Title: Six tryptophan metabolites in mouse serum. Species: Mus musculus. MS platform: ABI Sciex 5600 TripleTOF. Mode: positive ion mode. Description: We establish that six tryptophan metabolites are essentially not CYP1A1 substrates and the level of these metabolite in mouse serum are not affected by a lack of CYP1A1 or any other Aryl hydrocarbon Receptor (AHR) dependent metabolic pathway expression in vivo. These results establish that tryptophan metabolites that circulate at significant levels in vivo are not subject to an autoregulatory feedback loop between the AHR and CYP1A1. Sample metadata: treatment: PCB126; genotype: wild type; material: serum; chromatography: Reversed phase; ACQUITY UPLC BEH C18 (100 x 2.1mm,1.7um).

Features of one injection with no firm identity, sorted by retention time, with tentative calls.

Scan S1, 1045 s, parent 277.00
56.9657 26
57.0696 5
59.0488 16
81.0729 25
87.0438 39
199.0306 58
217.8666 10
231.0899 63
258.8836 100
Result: No confident match or formula.

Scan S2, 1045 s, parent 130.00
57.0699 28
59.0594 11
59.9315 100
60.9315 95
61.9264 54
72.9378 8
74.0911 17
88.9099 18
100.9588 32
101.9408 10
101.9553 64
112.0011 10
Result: Reads as inorganic or metal-containing ion. Confidence 0.80.

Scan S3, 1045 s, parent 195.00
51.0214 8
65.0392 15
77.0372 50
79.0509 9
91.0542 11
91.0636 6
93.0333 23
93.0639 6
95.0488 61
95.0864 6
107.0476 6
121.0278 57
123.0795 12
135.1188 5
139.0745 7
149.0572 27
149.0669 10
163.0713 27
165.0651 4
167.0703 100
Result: Not annotated.

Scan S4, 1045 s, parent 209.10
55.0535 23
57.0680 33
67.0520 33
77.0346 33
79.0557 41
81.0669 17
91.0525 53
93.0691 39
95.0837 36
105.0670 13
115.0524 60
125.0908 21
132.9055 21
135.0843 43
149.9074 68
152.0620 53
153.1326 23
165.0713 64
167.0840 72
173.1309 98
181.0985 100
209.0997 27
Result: Reads as inorganic or metal-containing ion. A better scan would help confirm this. Confidence 0.78.

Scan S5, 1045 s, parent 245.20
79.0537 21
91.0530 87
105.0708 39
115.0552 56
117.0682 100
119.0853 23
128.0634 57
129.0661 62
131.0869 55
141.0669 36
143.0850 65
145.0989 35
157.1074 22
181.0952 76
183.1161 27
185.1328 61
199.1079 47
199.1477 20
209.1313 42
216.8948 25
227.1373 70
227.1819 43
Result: Reads as inorganic or metal-containing ion. A better scan would help confirm this. Confidence 0.78. The spectrum may be mixed.

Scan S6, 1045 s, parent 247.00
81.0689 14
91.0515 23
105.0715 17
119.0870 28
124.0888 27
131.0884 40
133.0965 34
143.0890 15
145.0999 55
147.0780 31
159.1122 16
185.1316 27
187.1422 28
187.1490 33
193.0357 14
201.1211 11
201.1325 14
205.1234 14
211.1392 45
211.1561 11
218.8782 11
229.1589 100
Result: Reads as inorganic or metal-containing ion. A better scan would help confirm this. Confidence 0.78.

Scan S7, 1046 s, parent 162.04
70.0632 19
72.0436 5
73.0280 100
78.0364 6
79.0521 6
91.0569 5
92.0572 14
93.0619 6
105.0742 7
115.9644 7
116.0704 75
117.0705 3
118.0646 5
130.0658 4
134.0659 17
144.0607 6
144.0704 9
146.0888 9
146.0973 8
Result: No annotation.

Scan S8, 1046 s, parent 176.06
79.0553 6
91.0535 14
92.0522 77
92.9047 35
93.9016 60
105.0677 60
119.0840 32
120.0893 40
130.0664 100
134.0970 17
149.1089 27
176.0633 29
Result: Reads as inorganic or metal-containing ion. A better scan would help confirm this. Confidence 0.78.

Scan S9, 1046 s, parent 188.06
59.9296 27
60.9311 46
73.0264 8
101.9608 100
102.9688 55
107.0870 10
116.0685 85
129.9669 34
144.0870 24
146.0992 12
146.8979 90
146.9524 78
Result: Reads as inorganic or metal-containing ion. Confidence 0.80.

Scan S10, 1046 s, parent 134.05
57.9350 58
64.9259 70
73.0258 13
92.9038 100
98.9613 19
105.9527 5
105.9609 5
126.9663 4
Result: Reads as inorganic or metal-containing ion. Confidence 0.80.

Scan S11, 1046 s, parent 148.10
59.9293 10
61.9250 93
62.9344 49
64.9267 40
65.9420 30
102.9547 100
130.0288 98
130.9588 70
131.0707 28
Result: Reads as inorganic or metal-containing ion. A better scan would help confirm this. Confidence 0.78.

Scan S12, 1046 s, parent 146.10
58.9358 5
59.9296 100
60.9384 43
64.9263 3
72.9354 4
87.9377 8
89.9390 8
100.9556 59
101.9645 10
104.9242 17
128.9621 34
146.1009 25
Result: Reads as inorganic or metal-containing ion. Confidence 0.80.

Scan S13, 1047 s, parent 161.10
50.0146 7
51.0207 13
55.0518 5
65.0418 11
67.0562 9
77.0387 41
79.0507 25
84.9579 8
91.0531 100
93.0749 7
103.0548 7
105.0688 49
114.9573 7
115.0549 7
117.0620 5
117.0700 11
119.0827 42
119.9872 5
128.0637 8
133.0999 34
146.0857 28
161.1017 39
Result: Unknown.

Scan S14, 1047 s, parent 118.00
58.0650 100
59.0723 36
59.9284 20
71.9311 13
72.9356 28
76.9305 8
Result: Reads as inorganic or metal-containing ion. A better scan would help confirm this. Confidence 0.78.

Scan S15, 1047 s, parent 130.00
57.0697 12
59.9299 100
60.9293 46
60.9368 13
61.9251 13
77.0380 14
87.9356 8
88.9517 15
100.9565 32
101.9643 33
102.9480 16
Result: Reads as inorganic or metal-containing ion. Confidence 0.80.

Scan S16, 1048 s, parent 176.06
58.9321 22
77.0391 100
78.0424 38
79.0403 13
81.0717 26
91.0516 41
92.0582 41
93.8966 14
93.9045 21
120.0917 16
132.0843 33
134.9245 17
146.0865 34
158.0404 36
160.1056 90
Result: Reads as inorganic or metal-containing ion. A better scan would help confirm this. Confidence 0.78.

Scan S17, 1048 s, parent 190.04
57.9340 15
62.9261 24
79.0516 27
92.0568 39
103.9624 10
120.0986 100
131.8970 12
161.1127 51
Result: Reads as inorganic or metal-containing ion. A better scan would help confirm this. Confidence 0.78.

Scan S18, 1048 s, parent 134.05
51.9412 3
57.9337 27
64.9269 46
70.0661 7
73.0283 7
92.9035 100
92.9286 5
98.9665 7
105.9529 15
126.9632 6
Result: Reads as inorganic or metal-containing ion. Confidence 0.80.

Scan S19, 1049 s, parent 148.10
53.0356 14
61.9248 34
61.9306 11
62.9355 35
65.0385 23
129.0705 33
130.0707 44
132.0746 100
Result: Reads as inorganic or metal-containing ion. A better scan would help confirm this. Confidence 0.78.

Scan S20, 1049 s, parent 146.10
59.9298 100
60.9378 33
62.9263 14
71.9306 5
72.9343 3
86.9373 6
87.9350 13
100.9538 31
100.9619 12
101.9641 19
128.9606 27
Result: Reads as inorganic or metal-containing ion. Confidence 0.80.

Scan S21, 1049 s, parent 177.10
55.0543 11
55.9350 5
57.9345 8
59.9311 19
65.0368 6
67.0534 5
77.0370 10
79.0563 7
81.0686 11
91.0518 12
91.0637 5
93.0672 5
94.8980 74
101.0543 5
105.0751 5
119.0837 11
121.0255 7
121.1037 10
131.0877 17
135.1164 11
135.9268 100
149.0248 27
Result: No annotation.

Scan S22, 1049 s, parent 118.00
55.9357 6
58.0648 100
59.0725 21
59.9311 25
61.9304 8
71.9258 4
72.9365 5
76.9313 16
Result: Reads as inorganic or metal-containing ion. A better scan would help confirm this. Confidence 0.78.
